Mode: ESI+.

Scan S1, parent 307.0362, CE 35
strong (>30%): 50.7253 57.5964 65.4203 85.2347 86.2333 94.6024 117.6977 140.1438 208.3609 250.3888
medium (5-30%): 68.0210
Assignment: Composition C8H16KN2O6S+; not identified further. This ion alone may not settle the call. Much of the strong signal is not assigned to this ion. It comes off at 9.8 min.

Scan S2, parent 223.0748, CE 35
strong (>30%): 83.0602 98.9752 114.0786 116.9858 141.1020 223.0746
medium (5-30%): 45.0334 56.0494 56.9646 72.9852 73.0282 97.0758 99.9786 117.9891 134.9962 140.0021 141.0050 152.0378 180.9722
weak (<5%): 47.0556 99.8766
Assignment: Tentative composition C7H15N2O4S+. Confidence 0.65. It comes off at 9.8 min.
Peak assignments: 45.0334 C2H5O+; 56.0494 C3H6N+; 73.0282 C3H5O2+; 83.0602 C4H7N2+; 97.0758 C5H9N2+; 98.9752 H3O4S+; 141.1020 C7H13N2O+ loss of H2O3S; 152.0378 C4H10NO3S+ loss of C3H5NO; 223.0746 C7H15N2O4S+ (precursor)
Candidates for C7H15N2O4S [M]+, with the chance of each: O=S(=O)(O)CC[N+]1=CN(CCO)CC1 (in silico), p=17%; other, p=83%

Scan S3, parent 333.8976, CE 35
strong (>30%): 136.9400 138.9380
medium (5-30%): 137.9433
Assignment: Likely inorganic or metal-containing ion. Confidence 0.80. It comes off at 9.9 min.

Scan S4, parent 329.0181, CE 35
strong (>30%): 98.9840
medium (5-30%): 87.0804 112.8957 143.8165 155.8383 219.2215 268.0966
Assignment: Likely inorganic or metal-containing ion. Confidence 0.65. It comes off at 9.8 min.

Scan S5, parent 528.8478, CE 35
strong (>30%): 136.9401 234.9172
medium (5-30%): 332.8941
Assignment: Likely inorganic or metal-containing ion. Confidence 0.80. It comes off at 9.9 min.

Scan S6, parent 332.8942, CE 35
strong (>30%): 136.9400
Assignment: Likely inorganic or metal-containing ion. A better scan would help confirm this. Confidence 0.78. It comes off at 9.9 min.

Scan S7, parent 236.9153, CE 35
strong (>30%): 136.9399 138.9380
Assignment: Likely inorganic or metal-containing ion. Confidence 0.65. It comes off at 9.9 min.

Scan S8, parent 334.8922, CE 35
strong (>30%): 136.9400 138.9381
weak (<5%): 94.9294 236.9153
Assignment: Likely inorganic or metal-containing ion. Confidence 0.80. It comes off at 9.9 min.

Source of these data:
Organism or sample type: Homo sapiens
Instrument: Thermo Orbitrap Fusion Lumos Tribrid
Study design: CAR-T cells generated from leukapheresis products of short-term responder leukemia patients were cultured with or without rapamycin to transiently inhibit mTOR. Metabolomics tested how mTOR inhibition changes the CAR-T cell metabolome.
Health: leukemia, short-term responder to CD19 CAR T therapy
Method: HILIC positive mode
Treatment: untreated control
Material: CAR-T cells
This injection: outcome: Short term responders
Project: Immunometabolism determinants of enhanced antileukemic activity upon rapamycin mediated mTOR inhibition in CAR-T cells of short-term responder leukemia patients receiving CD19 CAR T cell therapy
